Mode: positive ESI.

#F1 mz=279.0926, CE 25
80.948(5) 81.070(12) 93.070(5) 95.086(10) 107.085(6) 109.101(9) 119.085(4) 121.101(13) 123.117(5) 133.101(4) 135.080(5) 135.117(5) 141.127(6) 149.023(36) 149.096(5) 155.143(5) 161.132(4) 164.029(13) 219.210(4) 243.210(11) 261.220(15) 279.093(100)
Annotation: Tentative composition C18H16OP+. The spectrum may be mixed. RT = 48 s

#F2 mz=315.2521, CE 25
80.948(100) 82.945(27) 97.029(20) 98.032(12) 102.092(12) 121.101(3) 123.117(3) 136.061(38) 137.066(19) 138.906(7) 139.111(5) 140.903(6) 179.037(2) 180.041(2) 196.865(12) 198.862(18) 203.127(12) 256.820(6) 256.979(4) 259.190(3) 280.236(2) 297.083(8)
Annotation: Composition C18H35O4+; not identified further. A better scan would help confirm this. Some main peaks are unassigned, so the spectrum may be mixed. The spectrum may be mixed. RT = 48 s

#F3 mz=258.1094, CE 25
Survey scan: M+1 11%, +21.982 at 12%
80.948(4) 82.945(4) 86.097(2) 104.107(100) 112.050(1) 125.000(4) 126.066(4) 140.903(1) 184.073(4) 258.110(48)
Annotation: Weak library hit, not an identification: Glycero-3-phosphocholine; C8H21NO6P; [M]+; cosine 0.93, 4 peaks. Candidate ion formulas, none certain: C8H21NO6P+ (56% of fragment height). Under C8H21NO6P+: fragment formulas: 184.073 C5H15NO4P+, 104.107 C5H14NO+. RT = 49 s

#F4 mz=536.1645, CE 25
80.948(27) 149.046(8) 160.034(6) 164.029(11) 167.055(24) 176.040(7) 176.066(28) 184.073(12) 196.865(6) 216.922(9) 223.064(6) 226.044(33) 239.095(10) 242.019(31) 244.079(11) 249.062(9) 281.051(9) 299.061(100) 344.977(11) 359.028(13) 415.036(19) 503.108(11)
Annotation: Likely siloxane background ion. A better scan would help confirm this. RT = 49 s

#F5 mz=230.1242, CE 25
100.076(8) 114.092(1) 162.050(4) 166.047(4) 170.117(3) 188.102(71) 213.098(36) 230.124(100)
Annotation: Composition C8H16N5O3+; not identified further. A better scan would help confirm this. RT = 50 s.
Fragment ions: m/z 100.076 C5H10NO+ | m/z 188.102 C7H14N3O3+ (loss of CH2N2) | m/z 213.098 C8H13N4O3+ (loss of NH3) | m/z 230.124 C8H16N5O3+ (precursor)

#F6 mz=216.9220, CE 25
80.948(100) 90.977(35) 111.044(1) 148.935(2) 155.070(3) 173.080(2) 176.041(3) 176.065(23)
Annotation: Likely salt cluster ion: C2H2O4ClNa4+. RT = 50 s

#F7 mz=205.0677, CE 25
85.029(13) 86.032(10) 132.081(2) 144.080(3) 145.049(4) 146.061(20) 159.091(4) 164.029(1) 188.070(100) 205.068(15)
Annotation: Tentative composition C6H14NaO6+. This spectrum alone may not be enough to confirm it. Some main peaks are unassigned, so the spectrum may be mixed. The spectrum may be mixed. RT = 50 s

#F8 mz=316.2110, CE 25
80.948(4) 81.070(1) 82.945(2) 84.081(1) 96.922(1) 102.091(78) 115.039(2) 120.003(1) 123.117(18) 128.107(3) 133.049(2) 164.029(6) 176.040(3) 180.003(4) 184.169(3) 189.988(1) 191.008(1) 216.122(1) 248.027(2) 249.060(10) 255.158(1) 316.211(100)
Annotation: C16H30NO5+; most likely C16H29NO5 as [M+H]+. No structure assigned. RT = 50 s.
Fragment ions: m/z 102.091 C5H12NO+ | m/z 123.117 C9H15+ | m/z 316.211 C16H30NO5+ (precursor)
Possible structures for C16H29NO5 [M+H]+ (probability): COC(=O)CCC(=O)OCCN1C(C)(C)CC(O)CC1(C)C (11%) | CC1(C)CC(OC(=O)CCCC(=O)O)CC(C)(C)N1CCO (in silico) (3%) | COC(=O)CCC(=O)OC1CC(C)(C)N(CCO)C(C)(C)C1 (in silico) (3%) | something else (83%)

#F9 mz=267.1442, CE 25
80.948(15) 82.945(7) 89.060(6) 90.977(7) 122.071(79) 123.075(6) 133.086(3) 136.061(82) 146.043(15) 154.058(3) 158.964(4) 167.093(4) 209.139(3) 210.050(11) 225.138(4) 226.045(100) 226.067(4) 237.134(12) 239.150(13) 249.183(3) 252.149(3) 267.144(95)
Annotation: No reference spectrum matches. No confident formula. Small ions: 122.071 C6H8N3+, 89.060 C4H9O2+. The spectrum may be mixed. RT = 50 s

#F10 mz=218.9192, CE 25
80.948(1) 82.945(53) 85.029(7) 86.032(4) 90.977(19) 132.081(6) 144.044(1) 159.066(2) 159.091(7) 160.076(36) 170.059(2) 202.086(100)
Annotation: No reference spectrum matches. No confident formula. RT = 51 s

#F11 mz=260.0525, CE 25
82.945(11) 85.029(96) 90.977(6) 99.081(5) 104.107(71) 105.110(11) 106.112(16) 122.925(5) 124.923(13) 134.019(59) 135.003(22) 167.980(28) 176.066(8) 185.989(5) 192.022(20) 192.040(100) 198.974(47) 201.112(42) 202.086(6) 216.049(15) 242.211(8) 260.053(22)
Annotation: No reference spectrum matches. No confident formula. Small ions: 104.107 C5H14NO+, 85.029 C4H5O2+. RT = 51 s

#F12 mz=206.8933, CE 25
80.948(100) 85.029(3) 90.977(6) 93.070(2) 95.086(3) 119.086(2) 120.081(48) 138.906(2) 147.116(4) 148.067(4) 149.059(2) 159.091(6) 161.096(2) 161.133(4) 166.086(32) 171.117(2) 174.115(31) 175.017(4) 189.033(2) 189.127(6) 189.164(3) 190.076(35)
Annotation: Likely salt cluster ion: CHO2Cl2Na4+. The spectrum may be mixed. RT = 51 s

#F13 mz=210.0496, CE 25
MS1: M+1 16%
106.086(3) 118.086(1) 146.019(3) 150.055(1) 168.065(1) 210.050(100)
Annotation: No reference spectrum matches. No confident formula. RT = 51 s

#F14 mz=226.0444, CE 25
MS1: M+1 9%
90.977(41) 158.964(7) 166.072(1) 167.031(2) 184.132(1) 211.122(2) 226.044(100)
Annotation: Likely inorganic or metal-containing ion. A better scan would help confirm this. RT = 51 s

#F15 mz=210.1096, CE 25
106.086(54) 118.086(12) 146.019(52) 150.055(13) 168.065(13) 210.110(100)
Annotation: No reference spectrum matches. No confident formula. Small ions: 150.055 C8H8NO2+, 118.086 C5H12NO2+, 106.086 C4H12NO2+. The spectrum may be mixed. RT = 51 s

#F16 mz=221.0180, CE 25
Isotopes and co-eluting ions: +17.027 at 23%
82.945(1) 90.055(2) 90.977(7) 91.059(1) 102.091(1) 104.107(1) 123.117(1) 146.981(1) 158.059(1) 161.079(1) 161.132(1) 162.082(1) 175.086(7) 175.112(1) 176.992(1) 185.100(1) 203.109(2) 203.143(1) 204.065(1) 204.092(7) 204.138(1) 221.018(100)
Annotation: Tentative composition C5H11NaO6P+. May be an in-source fragment. RT = 51 s

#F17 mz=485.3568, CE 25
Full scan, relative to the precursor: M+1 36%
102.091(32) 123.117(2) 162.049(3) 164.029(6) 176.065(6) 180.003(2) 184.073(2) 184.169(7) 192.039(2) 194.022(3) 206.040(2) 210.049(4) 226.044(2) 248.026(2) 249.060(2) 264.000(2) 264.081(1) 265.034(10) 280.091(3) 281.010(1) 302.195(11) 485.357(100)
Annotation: Tentative composition C26H49N2O6+. RT = 52 s.
Fragment ions: m/z 102.091 C5H12NO+ | m/z 123.117 C9H15+ | m/z 184.169 C11H22NO+ | m/z 302.195 C15H28NO5+ | m/z 485.357 C26H49N2O6+ (precursor)
Possible structures for C26H48N2O6 [M+H]+ (probability): CC1(C)CC(OC(=O)CCC(=O)OC2CC(C)(C)N(CCO)C(C)(C)C2)CC(C)(C)N1CCO (8%) | CCON1C(C)(C)CC(OC(=O)CCC(=O)OC2CC(C)(C)N(OCC)C(C)(C)C2)CC1(C)C (6%) | CC(O)N1C(C)(C)CC(OC(=O)CCC(=O)OC2CC(C)(C)N(C(C)O)C(C)(C)C2)CC1(C)C (4%) | something else (82%)

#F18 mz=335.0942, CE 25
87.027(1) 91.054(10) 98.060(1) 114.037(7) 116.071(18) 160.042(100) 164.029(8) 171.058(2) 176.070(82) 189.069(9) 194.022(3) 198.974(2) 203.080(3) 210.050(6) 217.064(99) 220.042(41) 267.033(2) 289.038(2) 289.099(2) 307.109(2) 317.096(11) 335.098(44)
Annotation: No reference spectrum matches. No confident formula. Small ions: 116.071 C5H10NO2+, 91.054 C7H7+. RT = 52 s

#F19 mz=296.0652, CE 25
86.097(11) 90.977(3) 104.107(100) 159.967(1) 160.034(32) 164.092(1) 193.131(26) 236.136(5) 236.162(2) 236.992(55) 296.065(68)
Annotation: [M+K]+ of C8H20NO6P, probably Glycero-3-phosphocholine, C[N+](C)(C)CCOP(=O)([O-])OCC(O)CO. Class: Glycerophospholipids. Another ion of the same compound would help confirm this. RT = 52 s.
Fragment ions: m/z 86.097 C5H12N+ | m/z 104.107 C5H14NO+ choline | m/z 236.992 C5H11KO6P+ (*CCOP(=O)([O-])OCC(O)CO) | m/z 296.065 C8H20KNO6P+ (precursor)

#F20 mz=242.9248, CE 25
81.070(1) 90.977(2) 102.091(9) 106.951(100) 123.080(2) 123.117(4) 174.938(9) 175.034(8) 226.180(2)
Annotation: Likely inorganic or metal-containing ion. RT = 52 s

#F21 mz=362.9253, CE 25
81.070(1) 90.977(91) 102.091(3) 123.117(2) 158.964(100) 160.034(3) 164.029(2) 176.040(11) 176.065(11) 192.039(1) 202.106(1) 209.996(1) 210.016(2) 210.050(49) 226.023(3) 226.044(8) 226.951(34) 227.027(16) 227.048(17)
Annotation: Likely salt cluster ion: C5H5O10Na6+. RT = 52 s

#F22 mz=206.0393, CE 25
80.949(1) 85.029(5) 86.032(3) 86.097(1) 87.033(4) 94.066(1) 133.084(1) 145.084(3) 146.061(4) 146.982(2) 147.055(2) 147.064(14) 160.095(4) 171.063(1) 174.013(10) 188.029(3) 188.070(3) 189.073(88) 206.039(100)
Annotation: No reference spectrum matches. No confident formula. Precursor loses CH4O to 174.013. RT = 53 s

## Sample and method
Species: Homo sapiens
Instrument: ABI Sciex 6600 TripleTOF
Study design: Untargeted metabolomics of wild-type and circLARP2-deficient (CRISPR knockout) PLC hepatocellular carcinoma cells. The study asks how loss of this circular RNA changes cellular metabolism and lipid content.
Material: Cultured cells
Genotype: wild type
Strain: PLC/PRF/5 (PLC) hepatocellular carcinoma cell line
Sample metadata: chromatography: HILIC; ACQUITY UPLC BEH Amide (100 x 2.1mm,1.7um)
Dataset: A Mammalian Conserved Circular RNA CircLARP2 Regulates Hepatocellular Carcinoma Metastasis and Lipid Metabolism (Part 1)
